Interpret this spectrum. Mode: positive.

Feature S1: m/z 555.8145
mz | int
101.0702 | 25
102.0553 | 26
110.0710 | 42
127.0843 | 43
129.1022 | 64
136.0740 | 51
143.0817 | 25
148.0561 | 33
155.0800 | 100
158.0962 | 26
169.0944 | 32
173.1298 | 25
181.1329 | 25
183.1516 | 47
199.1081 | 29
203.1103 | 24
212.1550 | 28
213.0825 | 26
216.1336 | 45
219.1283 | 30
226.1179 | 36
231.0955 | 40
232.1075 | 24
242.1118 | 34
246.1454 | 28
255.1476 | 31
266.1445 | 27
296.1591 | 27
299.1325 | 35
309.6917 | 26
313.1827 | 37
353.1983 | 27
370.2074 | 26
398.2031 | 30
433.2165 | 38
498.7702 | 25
By mass alone: 158.0962 C11H12N+, 102.0553 C4H8NO2+, 101.0702 C4H9N2O+. RT = 3.5 min

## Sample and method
Sample origin: Homo sapiens
Mass spectrometer: maXis
Method: aqueous extract, maXis
Material: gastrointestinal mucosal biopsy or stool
Dataset: Human dataset
